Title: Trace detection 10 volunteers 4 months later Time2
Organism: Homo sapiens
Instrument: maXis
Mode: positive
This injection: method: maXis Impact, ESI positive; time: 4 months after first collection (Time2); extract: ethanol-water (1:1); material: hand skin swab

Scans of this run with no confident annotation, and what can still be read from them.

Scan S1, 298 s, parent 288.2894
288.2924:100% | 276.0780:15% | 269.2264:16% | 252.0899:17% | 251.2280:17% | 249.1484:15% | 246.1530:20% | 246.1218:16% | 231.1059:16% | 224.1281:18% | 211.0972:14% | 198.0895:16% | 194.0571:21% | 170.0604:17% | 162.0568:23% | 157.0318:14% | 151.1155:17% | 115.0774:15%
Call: Best ion formula, uncertain: C17H38NO2+. This scan alone may not settle the call. Some main peaks are unassigned, so the spectrum may be mixed.

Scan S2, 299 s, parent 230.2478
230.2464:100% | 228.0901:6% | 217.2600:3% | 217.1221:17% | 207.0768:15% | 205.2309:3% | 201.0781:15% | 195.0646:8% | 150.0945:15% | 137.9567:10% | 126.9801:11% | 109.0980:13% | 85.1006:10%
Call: Best ion formula, uncertain: C14H32NO+.

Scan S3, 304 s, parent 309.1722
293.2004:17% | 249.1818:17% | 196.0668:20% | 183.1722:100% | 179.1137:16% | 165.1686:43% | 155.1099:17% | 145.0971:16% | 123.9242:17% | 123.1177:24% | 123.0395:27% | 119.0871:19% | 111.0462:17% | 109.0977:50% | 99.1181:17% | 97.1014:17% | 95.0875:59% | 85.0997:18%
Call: [M+H]+ of C14H28O5S; a weak lead is 2-dodecanoyloxyethanesulfonic acid, CCCCCCCCCCCC(=O)OCCS(=O)(=O)O or something close to it. Some main peaks are unassigned, so the spectrum may be mixed.

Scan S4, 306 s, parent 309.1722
291.1974:10% | 237.0616:10% | 221.1584:9% = C11H25O2S+ (loss of C3H4O3) | 209.1182:10% | 193.1598:10% = C13H21O+ | 185.1922:9% | 184.1780:12% | 183.1747:100% = C12H23O+ | 173.0948:10% = C12H13O+ | 166.1614:9% | 163.1073:10% | 113.1320:10% = C8H17+ | 109.0989:41% | 109.0690:12% | 99.1132:11% | 97.1003:9% = C7H13+ | 95.0871:10% = C7H11+ | 85.1048:13%
Call: Best ion formula, uncertain: C14H29O5S+. Estimated probability 0.58.
Possible structures for C14H28O5S [M+H]+ (probability): 2-dodecanoyloxyethanesulfonic acid, CCCCCCCCCCCC(=O)OCCS(=O)(=O)O 38% | 2-hydroxyethylsulfonyl dodecanoate, CCCCCCCCCCCC(=O)OS(=O)(=O)CCO 6% | other 56%

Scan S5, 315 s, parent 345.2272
341.1297:51% | 328.2135:30% | 327.2179:64% = C18H31O5+ (loss of H2O) | 309.2101:36% | 290.2020:18% | 239.1712:16% | 217.1807:18% = C12H25O3+ | 199.1704:100% = C12H23O2+ | 182.1654:16% | 181.1591:24% = C12H21O+ | 163.1477:37% = C12H19+ | 154.9281:24% | 147.0657:31% = C6H11O4+ | 136.9183:24% | 130.0568:17% | 129.0545:77% = C6H9O3+ | 111.0427:53% = C6H7O2+ | 101.0592:67% = C5H9O2+
Call: Best ion formula, uncertain: C18H33O6+. Estimated probability 0.81.

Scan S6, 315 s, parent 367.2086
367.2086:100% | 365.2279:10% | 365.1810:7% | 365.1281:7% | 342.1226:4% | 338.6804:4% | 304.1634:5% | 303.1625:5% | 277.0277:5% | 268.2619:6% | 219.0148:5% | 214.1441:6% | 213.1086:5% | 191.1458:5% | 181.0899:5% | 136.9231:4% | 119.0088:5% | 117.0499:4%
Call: Best ion formula, uncertain: C18H32NaO6+. Another ion of the same compound would help confirm this.

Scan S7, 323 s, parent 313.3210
313.3223:100% = C19H41N2O+ precursor | 299.1186:2% | 295.2287:3% | 277.2140:2% | 269.2664:17% | 269.1056:2% | 268.3087:2% | 268.2625:73% = C17H34NO+ (loss of C2H7N) | 262.1031:3% | 245.0738:2% | 187.0899:3% | 161.1338:2% | 159.1186:2% | 150.0946:2% | 149.0593:4% | 147.1178:2% | 127.0811:2% | 125.0977:2%
Call: Best ion formula, uncertain: C19H41N2O+. This scan alone may not settle the call. Estimated probability 0.78.

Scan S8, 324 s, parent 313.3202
313.3212:100% = C19H41N2O+ precursor | 295.2296:7% | 281.1671:6% | 269.2621:19% | 268.2642:67% = C17H34NO+ (loss of C2H7N) | 229.1283:6% | 215.1151:6% | 211.2066:6% = C14H27O+ | 210.1238:6% | 199.1512:6% | 180.0790:5% | 172.0594:7% | 167.0682:5% | 150.0604:6% | 149.0552:6% | 142.9355:5% | 98.1062:5% | 97.1014:6% = C7H13+
Call: Best ion formula, uncertain: C19H41N2O+. This scan alone may not settle the call. Estimated probability 0.81.

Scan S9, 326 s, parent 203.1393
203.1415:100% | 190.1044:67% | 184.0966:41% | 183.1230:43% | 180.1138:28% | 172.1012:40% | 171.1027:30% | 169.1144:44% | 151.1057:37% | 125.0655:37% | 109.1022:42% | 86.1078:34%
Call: Best ion formula, uncertain: C12H20NaO+. Another ion of the same compound would help confirm this. Some main peaks are unassigned, so the spectrum may be mixed.

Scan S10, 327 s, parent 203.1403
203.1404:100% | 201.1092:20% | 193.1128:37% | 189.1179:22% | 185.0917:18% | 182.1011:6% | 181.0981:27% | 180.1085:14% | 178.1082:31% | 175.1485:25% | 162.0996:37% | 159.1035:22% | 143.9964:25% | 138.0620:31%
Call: Best ion formula, uncertain: C14H19O+. May be an in-source fragment. Some main peaks are unassigned, so the spectrum may be mixed.

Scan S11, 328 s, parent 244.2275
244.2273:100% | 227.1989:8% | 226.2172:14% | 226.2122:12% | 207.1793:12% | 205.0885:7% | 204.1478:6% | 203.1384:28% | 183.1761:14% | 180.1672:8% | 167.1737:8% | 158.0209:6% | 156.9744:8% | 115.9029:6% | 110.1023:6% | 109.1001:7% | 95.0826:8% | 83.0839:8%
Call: Best ion formula, uncertain: C14H30NO2+.

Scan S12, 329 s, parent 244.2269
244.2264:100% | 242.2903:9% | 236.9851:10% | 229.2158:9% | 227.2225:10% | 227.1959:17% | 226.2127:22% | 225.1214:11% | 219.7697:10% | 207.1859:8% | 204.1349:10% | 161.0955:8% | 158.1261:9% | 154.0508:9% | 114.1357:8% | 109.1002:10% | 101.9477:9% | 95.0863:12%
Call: Best ion formula, uncertain: C14H30NO2+. This scan alone may not settle the call.

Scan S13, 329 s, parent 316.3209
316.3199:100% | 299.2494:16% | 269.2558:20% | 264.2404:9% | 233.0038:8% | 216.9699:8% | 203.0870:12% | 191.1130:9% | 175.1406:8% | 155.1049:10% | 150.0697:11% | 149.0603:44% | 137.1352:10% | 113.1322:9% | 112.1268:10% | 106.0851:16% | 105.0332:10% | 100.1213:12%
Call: Best ion formula, uncertain: C19H42NO2+. This scan alone may not settle the call.

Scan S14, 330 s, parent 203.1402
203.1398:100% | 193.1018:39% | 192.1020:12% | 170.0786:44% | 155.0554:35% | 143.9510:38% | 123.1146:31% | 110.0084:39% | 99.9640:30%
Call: Best ion formula, uncertain: C12H20NaO+. Another ion of the same compound would help confirm this. Some main peaks are unassigned, so the spectrum may be mixed.

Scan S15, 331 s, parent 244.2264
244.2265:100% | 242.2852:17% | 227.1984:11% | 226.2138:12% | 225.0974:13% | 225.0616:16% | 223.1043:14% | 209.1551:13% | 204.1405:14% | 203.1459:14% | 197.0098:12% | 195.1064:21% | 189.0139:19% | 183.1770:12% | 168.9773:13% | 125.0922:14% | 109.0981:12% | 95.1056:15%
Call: Best ion formula, uncertain: C14H30NO2+. This scan alone may not settle the call. Some main peaks are unassigned, so the spectrum may be mixed.

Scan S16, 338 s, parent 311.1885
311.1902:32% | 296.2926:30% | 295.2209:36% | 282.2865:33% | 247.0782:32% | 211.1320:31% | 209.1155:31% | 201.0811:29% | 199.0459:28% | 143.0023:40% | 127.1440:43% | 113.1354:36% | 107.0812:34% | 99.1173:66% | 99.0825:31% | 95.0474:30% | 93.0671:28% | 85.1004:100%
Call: [M+H]+ of C14H30O5S; a weak lead is C12-ae1s (tentative), CCCCCCCCCCCCOCCOS(=O)(=O)O or something close to it. Some main peaks are unassigned, so the spectrum may be mixed.

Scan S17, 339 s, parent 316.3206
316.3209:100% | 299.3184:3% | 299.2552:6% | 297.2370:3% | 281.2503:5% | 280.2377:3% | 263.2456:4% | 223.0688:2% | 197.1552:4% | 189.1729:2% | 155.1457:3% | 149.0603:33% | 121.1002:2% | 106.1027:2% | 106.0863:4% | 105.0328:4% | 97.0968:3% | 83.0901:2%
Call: Best ion formula, uncertain: C19H42NO2+. This scan alone may not settle the call.

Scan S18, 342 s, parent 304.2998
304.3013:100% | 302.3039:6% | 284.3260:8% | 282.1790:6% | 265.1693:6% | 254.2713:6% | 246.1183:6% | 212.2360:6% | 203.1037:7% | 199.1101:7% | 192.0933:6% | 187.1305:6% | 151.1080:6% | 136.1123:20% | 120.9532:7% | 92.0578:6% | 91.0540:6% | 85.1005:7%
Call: Best ion formula, uncertain: C21H38N+.

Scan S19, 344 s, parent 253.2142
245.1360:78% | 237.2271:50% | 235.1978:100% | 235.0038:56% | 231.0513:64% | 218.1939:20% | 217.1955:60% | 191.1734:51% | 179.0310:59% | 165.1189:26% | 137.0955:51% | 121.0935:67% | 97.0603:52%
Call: Composition C16H29O2+; not identified further. This scan alone may not settle the call. Some main peaks are unassigned, so the spectrum may be mixed.

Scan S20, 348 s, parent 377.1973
375.1704:9% | 337.2064:13% = C16H33O5S+ (loss of HNaO) | 303.1976:8% = C16H31O3S+ (loss of H3NaO3) | 298.2399:32% | 297.2402:100% = C16H34NaO3+ (loss of SO3) | 297.1943:7% | 297.1292:8% | 291.2001:8% = C15H31O3S+ (loss of CH3NaO3) | 287.1727:8% | 275.1333:8% = C13H23O4S+ | 254.1799:8% | 247.1628:8% | 221.0728:8% | 211.2042:22% = C14H27O+ | 189.1126:7% = C9H17O4+ | 189.0880:7% | 151.1474:8% | 148.9946:7%
Call: Ion C16H34NaO6S+, likely [M+Na]+ of C16H34O6S; structure open. This scan alone may not settle the call. Estimated probability 0.77.
Possible structures for C16H34O6S [M+Na]+ (probability): 2-(2-dodecoxyethoxy)ethyl hydrogen sulfate, CCCCCCCCCCCCOCCOCCOS(=O)(=O)O 33% | other 67%

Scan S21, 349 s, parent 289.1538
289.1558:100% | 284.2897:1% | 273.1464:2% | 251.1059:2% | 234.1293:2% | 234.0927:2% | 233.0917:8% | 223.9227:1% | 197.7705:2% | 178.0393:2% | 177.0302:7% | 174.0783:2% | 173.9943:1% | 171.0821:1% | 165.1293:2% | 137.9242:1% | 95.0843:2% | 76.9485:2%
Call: [M+Na]+ of C12H27O4P; a weak lead is Triisobutyl phosphate, CC(C)COP(=O)(OCC(C)C)OCC(C)C or something close to it.

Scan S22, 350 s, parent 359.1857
359.1884:29% = C16H32NaO5S+ precursor | 357.2535:13% | 322.8073:7% | 319.2237:6% | 314.1979:5% | 301.1703:6% | 289.1515:9% | 259.1378:6% = C13H23O3S+ | 254.2466:6% | 205.0773:6% | 173.7948:8% | 167.0021:5% = C4H7O5S+ | 157.0993:7% | 150.9884:16% | 150.9078:5% | 148.9870:100% = C2H6NaO4S+ | 133.0733:6% | 107.0684:5% = C4H11O3+
Call: Best ion formula, uncertain: C16H32NaO5S+. Another ion of the same compound would help confirm this. Estimated probability 0.74.

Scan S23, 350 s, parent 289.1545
289.1549:100% = C12H27NaO4P+ precursor | 287.2162:1% | 286.1649:1% | 285.2263:1% | 285.1255:1% | 267.7425:1% | 260.1990:1% | 251.1083:3% | 235.0954:1% | 234.0914:2% | 233.0929:14% = C8H19NaO4P+ (loss of C4H8) | 226.0838:1% | 205.9415:1% | 195.0452:1% | 178.0311:1% | 177.0304:2% = C4H11NaO4P+ | 141.0478:1% | 120.9709:1%
Call: Likely Triisobutyl phosphate, CC(C)COP(=O)(OCC(C)C)OCC(C)C (C12H27O4P, [M+Na]+). Estimated probability 0.83.
Possible structures for C12H27O4P [M+Na]+ (probability): Triisobutyl phosphate, CC(C)COP(=O)(OCC(C)C)OCC(C)C 83% | other 17%

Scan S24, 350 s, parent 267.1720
251.1963:3% | 213.1116:2% | 211.1097:11% = C8H20O4P+ (piece *OP(=O)(OCCCC)OCCCC) | 155.0468:35% = C4H12O4P+ | 148.1794:2% | 116.9941:4% | 99.1102:3% | 98.9839:100% = H4O4P+
Call: Likely Tributyl phosphate, CCCCOP(=O)(OCCCC)OCCCC (C12H27O4P, [M+H]+). Estimated probability 0.89.
Possible structures for C12H27O4P [M+H]+ (probability): Tributyl phosphate, CCCCOP(=O)(OCCCC)OCCCC 89% | other 11%

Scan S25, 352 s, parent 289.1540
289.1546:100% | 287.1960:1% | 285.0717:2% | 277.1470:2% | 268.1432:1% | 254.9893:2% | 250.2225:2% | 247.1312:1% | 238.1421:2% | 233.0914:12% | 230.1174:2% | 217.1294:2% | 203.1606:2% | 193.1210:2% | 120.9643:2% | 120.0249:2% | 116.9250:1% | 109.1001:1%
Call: Best ion formula, uncertain: C12H27NaO4P+. This scan alone may not settle the call.
